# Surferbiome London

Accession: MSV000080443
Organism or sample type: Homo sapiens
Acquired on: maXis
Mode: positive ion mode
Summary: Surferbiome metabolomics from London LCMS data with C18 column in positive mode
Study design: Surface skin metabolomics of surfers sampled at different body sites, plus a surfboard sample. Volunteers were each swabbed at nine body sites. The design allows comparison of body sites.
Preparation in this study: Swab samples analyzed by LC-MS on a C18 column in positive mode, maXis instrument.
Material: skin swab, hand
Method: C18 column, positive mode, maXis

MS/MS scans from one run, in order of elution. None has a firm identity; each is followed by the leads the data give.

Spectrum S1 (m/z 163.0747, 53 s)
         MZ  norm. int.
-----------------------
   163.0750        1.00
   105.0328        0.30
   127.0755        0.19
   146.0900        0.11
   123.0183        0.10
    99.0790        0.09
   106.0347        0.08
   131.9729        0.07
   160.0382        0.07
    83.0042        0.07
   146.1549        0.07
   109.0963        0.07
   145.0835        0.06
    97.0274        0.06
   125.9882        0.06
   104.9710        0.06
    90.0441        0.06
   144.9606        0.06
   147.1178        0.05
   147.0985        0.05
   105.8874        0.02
The ion is C10H11O2+. A better scan would help confirm this.

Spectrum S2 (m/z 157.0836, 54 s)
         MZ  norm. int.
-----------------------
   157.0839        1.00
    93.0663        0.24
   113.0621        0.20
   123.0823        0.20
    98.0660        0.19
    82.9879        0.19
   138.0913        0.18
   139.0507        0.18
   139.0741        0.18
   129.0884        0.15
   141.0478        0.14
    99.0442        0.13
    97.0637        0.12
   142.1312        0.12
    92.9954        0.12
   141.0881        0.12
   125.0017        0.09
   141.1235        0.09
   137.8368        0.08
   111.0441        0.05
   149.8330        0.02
The ion is C6H14NaO3+. This ion alone may not settle the call.

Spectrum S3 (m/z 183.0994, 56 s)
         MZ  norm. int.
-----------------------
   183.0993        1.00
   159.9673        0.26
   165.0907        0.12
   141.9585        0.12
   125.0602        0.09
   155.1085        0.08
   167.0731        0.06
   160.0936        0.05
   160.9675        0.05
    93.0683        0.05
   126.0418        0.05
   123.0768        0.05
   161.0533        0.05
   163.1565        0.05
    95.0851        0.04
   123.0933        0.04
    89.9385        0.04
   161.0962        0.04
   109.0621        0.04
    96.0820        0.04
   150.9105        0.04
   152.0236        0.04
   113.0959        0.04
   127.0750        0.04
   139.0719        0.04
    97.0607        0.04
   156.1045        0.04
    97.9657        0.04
Tentative composition C6H11N6O+. A better scan would help confirm this.

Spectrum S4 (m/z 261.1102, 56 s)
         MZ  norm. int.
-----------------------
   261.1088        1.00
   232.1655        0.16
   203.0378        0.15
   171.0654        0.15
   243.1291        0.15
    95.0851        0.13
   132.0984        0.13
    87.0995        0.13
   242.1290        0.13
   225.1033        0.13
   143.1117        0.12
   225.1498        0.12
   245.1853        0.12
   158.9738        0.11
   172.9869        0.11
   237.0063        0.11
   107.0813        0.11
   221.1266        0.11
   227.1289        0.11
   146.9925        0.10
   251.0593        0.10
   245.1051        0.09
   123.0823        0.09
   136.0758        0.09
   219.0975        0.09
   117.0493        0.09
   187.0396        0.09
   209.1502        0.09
Tentative composition C13H18NaO4+. This ion alone may not settle the call. Some main peaks are unassigned, so the spectrum may be mixed.

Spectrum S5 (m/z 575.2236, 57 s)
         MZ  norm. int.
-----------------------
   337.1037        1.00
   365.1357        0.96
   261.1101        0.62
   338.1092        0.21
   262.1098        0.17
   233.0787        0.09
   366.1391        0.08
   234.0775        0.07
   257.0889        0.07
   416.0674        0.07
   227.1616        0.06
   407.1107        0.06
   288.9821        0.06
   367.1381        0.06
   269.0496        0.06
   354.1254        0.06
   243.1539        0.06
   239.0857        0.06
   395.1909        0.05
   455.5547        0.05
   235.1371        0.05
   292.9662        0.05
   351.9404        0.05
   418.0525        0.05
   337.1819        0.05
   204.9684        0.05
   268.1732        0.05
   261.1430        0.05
Likely formula C31H36O9 ([M+Na]+, ion C31H36NaO9+). Estimated probability 0.75.
Peak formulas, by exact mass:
m/z 227.1616 C11H24NaO3+
m/z 239.0857 C19H11+

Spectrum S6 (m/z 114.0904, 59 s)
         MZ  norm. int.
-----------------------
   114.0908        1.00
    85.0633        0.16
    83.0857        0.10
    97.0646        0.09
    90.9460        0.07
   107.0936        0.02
Low-mass fragments fit 97.0646 C6H9O+, 83.0857 C6H11+.

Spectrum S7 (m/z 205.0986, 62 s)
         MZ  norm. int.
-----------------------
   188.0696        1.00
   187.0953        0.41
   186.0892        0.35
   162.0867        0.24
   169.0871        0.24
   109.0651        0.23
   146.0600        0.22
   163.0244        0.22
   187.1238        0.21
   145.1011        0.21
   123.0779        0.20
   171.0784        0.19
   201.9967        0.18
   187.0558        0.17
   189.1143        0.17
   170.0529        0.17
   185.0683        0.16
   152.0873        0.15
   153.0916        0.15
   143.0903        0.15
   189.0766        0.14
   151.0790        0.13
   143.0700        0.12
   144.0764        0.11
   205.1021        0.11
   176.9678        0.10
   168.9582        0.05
The ion is C11H13N2O2+. A better scan would help confirm this. Some main peaks are unassigned, so the spectrum may be mixed.

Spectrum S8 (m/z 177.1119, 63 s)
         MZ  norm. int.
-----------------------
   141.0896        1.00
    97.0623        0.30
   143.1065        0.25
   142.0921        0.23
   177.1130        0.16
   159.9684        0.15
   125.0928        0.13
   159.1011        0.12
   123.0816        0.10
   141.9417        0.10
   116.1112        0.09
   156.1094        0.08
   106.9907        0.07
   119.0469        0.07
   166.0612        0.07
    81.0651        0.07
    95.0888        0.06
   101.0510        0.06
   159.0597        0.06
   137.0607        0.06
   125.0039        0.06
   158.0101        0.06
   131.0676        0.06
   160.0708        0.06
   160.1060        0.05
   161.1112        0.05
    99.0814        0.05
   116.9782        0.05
The ion is C8H17O4+. A better scan would help confirm this.
